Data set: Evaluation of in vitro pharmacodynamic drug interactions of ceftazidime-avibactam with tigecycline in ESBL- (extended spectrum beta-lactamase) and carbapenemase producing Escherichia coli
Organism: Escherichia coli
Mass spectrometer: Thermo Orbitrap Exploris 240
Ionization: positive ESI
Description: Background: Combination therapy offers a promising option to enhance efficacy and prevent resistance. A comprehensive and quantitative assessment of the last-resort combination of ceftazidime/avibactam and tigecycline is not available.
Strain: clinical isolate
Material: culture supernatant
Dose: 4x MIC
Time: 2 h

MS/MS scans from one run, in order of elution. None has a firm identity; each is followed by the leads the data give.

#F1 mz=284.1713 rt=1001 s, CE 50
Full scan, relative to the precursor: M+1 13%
83.0603 8 C4H7N2+
84.0806 9 C5H10N+
93.0446 6 C5H5N2+
110.0712 100 C5H8N3+
129.1021 4 C6H13N2O+
156.0766 8 C6H10N3O2+
[M+H]+ of C12H21N5O3; a weak lead is Histidinyl-Lysine, NCCCCC(NC(=O)C(N)Cc1c[nH]cn1)C(=O)O or something close to it. Class: Carboxylic acids and derivatives.
Possible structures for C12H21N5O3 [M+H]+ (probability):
  0.33 Histidinyl-Lysine, NCCCCC(NC(=O)C(N)Cc1c[nH]cn1)C(=O)O
  0.14 lysylhistidine, NCCCCC(N)C(=O)NC(Cc1cnc[nH]1)C(=O)O
  0.53 not listed

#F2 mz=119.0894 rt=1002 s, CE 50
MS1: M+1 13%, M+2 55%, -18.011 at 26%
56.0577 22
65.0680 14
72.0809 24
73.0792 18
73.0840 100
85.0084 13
Mass differences fit CH2O2 to 73.0840.

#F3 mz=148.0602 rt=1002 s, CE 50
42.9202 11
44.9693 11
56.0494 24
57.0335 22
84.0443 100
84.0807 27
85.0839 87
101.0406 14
[M+H]+ of C5H9NO4, probably glutamic acid, NC(CCC(=O)O)C(=O)O. The spectrum may be mixed.

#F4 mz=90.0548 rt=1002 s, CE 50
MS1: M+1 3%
44.0494 100 C2H6N+
90.0549 7 C3H8NO2+ (precursor)
Tentatively Alanine, CC(N)C(=O)O (C3H7NO2, [M+H]+). Class: Carboxylic acids and derivatives.
Possible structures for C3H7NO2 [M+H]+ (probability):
  0.51 Alanine, CC(N)C(=O)O
  0.13 Sarcosine, CNCC(=O)O
  0.36 not listed

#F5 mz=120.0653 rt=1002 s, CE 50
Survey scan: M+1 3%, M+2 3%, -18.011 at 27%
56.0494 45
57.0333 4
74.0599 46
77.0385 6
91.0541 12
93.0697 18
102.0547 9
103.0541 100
The ion is C4H10NO3+.

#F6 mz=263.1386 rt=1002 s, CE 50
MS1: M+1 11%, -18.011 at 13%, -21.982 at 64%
70.0650 100 C4H8N+
86.0963 7 C5H12N+
C14H19N2O3+; most likely C14H18N2O3 as [M+H]+. No structure assigned. A better scan would help confirm this.
Possible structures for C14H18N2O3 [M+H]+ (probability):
  0.29 Prolylyphenylalanine, O=C(O)C(Cc1ccccc1)NC(=O)C1CCCN1
  0.71 not listed

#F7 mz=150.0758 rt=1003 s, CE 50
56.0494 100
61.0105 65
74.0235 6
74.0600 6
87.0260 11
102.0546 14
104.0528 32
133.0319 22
C5H12NO4+; most likely C5H11NO4 as [M+H]+. No structure assigned. Much of the strong signal is not assigned to this ion. The spectrum may be mixed.

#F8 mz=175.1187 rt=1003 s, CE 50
41.9863 12
56.0493 17 C3H6N+
60.0555 29
70.0651 53 C4H8N+
72.0806 22 C4H10N+
84.0807 76 C5H10N+
112.0756 100
130.0870 14
130.0979 12 C5H12N3O+
169.8728 11
[M+H]+ of C6H14N4O2, probably Arginine, NC(N)=NCCCC(N)C(=O)O. Class: Carboxylic acids and derivatives. The spectrum may be mixed.
Possible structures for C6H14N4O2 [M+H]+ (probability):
  0.73 Arginine, NC(N)=NCCCC(N)C(=O)O
  0.27 not listed

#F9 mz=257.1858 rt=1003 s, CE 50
53.9531 6
70.0650 28 C4H8N+
84.0808 15 C5H10N+
97.9231 5
98.0599 64 C5H8NO+
98.0963 100 C6H12N+
126.0549 9 C6H8NO2+
139.0872 5 C7H11N2O+
223.1430 9 C12H19N2O2+
Tentative composition C13H25N2O3+. The spectrum may be mixed.

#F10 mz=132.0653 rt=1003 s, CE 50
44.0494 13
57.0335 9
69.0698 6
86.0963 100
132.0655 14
The ion is C5H10NO3+. Much of the strong signal is not assigned to this ion. The spectrum may be mixed.

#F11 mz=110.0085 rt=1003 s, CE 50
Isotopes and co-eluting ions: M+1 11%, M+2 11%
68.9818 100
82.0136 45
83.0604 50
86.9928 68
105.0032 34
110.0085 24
Likely magnesium adduct ion: MgC3H4NO2+.

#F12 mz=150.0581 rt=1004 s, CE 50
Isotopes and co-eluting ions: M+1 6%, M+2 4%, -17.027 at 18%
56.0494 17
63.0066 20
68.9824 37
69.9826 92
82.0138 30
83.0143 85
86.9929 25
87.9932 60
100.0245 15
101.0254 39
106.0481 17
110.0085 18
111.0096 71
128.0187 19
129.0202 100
Tentative composition C5H12NO2S+. A better scan would help confirm this. Much of the strong signal is not assigned to this ion.

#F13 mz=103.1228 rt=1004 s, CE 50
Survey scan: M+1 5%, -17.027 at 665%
56.0495 4 C3H6N+
69.0699 7
86.0964 100 C5H12N+
[M+H]+ of C5H14N2, probably Cadaverine, NCCCCCN. Class: Organonitrogen compounds.
Possible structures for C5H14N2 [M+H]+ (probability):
  0.86 Cadaverine, NCCCCCN
  0.14 not listed

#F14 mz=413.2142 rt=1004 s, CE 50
56.9561 6
57.0738 7
83.0605 14 C4H7N2+
84.0808 27 C5H10N+
93.0445 9 C5H5N2+
110.0712 100 C5H8N3+
129.1027 18 C6H13N2O+
163.8571 7
[M+H]+ of C17H28N6O6; a weak lead is NCCCCC(NC(=O)C(N)Cc1cnc[nH]1)C(=O)NC(CCC(=O)O)C(=O)O or something close to it. Class: Polypeptides.
Possible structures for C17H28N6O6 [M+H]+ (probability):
  0.59 NCCCCC(NC(=O)C(N)Cc1cnc[nH]1)C(=O)NC(CCC(=O)O)C(=O)O
  0.41 not listed

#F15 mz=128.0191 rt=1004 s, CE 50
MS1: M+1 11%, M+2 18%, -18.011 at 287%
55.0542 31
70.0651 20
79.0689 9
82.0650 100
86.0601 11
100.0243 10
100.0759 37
Mass differences fit CO to 100.0243.

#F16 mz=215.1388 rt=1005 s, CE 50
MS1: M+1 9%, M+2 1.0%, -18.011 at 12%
70.0650 100 C4H8N+
[M+H]+ of C10H18N2O3; probably H-Pro-Val-OH, CC(C)C(NC(=O)C1CCCN1)C(=O)O or a near isomer. Class: Carboxylic acids and derivatives.
Possible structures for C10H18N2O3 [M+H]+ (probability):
  0.78 H-Pro-Val-OH, CC(C)C(NC(=O)C1CCCN1)C(=O)O
  0.22 not listed
